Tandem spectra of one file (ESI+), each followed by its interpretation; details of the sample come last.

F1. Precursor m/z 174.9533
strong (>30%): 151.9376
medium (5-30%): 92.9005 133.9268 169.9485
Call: Reads as inorganic or metal-containing ion. Retention time: 155 s.

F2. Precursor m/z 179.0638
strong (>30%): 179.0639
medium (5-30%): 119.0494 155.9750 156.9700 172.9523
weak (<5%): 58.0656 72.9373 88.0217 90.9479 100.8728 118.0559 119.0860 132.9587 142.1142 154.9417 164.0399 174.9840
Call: No formula scored well. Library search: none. Retention time: 157 s.

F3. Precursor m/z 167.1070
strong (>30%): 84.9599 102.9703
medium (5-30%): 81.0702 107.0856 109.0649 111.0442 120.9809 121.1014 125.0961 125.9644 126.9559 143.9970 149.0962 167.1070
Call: Ion formula probably C10H15O2+. The call may need more than this one scan. Some main peaks are unassigned, so the spectrum may be mixed. Retention time: 158 s.

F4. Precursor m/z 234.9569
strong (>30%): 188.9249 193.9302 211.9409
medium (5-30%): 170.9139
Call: Reads as inorganic or metal-containing ion. Retention time: 161 s.

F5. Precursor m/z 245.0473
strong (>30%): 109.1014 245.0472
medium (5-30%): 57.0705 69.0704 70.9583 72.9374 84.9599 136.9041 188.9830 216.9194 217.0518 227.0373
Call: Precursor loses H2O to 227.0373. Candidate ion formulas, none certain: C10H13O5S+, score 0.15; C10H16Cl2NaO+, score 0.13. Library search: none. Retention time: 163 s.

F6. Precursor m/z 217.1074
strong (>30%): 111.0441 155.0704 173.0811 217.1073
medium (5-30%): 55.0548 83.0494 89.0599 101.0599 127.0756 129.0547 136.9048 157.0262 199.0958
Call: [M+H]+ of C10H16O5; best candidate, uncertain: Lactone G (AA-DEG), O=C1CCCCC(=O)OCCOCCO1. Retention time: 164 s.
Annotated peaks: 217.1073 C10H17O5+ (precursor); 199.0958 C10H15O4+ (H2O lost); 173.0811 C8H13O4+ (C2H4O lost); 155.0704 C8H11O3+ (C2H6O2 lost); 129.0547 C6H9O3+ (C4H8O2 lost); 127.0756 C7H11O2+ (C3H6O3 lost); 111.0441 C6H7O2+ (C4H10O3 lost); 101.0599 C5H9O2+ (C5H8O3 lost); 89.0599 C4H9O2+ (C6H8O3 lost); 83.0494 C5H7O+ (C5H10O4 lost); 55.0548 C4H7+ (C6H10O5 lost)
Chance of each structure for C10H16O5 [M+H]+: Lactone G (AA-DEG), O=C1CCCCC(=O)OCCOCCO1: 62%; other: 38%

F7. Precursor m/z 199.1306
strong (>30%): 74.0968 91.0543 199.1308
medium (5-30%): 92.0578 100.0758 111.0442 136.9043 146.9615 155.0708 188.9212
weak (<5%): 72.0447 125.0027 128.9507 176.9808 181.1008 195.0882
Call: No formula scored well. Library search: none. Retention time: 164 s.

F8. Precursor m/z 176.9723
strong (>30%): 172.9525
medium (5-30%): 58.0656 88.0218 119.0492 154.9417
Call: Reads as inorganic or metal-containing ion. Retention time: 165 s.

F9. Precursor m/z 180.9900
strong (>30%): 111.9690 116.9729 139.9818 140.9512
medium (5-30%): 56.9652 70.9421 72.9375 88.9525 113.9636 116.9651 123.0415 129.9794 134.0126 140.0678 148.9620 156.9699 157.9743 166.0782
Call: Reads as inorganic or metal-containing ion. Retention time: 170 s.

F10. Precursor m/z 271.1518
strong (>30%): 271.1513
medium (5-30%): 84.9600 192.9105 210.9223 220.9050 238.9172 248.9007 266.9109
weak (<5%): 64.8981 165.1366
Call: Reads as inorganic or metal-containing ion. Retention time: 170 s.

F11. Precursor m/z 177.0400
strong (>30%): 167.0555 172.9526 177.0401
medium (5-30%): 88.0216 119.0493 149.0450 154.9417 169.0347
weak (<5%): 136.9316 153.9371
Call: Reads as siloxane background ion. This scan alone may not settle the call. Retention time: 176 s.

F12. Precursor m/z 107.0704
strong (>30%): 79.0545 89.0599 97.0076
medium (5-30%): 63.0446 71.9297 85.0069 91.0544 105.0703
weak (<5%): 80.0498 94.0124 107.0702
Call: Ion formula probably C4H11O3+. The call may need more than this one scan. Retention time: 178 s.

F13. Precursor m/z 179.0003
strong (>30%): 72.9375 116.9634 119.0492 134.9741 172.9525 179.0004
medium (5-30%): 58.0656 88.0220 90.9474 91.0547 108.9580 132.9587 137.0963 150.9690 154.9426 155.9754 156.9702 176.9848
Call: Reads as inorganic or metal-containing ion. Retention time: 180 s.

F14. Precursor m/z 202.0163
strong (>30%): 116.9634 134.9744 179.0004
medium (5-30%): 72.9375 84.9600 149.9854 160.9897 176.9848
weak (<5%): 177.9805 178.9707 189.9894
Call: Reads as inorganic or metal-containing ion. Retention time: 180 s.

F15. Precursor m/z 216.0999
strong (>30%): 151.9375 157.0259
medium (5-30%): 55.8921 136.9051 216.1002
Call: Likely formula C11H15NO2 ([M+Na]+, ion C11H15NNaO2+). Retention time: 185 s.
Annotated peaks: 216.1002 C11H15NNaO2+ (precursor); 157.0259 C8H6NaO2+ (C3H9N lost)

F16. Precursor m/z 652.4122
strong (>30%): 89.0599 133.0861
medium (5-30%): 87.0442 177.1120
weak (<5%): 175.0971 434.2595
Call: Likely HO-PEG14-OH, OCCOCCOCCOCCOCCOCCOCCOCCOCCOCCOCCOCCOCCOCCO (C28H58O15, [M+NH4]+). Likely class: Organooxygen compounds. Retention time: 188 s.
Annotated peaks: 177.1120 C8H17O4+ (piece *CCOCCOCCOCCO); 175.0971 C8H15O4+; 133.0861 C6H13O3+ (piece *CCOCCOCCO); 89.0599 C4H9O2+ (piece *CCOCCO); 87.0442 C4H7O2+
Chance of each structure for C28H58O15 [M+NH4]+: HO-PEG14-OH, OCCOCCOCCOCCOCCOCCOCCOCCOCCOCCOCCOCCOCCOCCO: 85%; other: 15%

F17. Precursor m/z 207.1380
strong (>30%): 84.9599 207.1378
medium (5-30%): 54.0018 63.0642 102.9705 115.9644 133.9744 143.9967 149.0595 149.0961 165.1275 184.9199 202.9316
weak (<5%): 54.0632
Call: Ion formula probably C13H19O2+. The call may need more than this one scan. Retention time: 192 s.

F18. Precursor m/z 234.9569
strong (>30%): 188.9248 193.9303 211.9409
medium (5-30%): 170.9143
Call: Reads as inorganic or metal-containing ion. Retention time: 192 s.

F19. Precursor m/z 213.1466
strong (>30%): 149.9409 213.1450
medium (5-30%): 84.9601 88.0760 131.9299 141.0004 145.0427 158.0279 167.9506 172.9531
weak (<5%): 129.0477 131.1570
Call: Reads as inorganic or metal-containing ion. This scan alone may not settle the call. Retention time: 195 s.

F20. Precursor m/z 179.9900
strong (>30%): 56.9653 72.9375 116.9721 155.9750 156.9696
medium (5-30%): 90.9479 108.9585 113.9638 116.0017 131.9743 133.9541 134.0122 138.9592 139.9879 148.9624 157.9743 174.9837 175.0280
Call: Reads as inorganic or metal-containing ion. Retention time: 195 s.

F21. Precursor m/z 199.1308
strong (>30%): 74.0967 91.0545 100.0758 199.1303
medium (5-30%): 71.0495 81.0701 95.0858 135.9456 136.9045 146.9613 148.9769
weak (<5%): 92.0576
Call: No formula scored well. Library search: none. Retention time: 198 s.

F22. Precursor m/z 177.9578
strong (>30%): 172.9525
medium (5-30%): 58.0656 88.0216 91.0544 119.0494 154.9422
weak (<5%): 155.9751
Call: No formula scored well. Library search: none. Retention time: 198 s.

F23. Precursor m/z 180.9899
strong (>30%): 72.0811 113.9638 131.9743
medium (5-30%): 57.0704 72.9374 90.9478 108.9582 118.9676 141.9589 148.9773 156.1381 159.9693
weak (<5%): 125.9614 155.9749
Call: Reads as inorganic or metal-containing ion. This scan alone may not settle the call. Retention time: 200 s.

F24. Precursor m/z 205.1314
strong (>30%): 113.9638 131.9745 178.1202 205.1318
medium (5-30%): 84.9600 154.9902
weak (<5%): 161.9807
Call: Ion formula probably C10H18N2NaO+. This scan alone may not settle the call. Some main peaks are unassigned, so the spectrum may be mixed. Retention time: 201 s.

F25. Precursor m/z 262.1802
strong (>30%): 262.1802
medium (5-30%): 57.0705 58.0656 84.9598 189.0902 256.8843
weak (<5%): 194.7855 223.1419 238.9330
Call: The ion is C16H24NO2+. This scan alone may not settle the call. Retention time: 202 s.

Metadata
MS platform: Q Exactive
Method: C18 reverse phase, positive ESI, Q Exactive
Run type: standard
Study: ONR Primary Bile acids
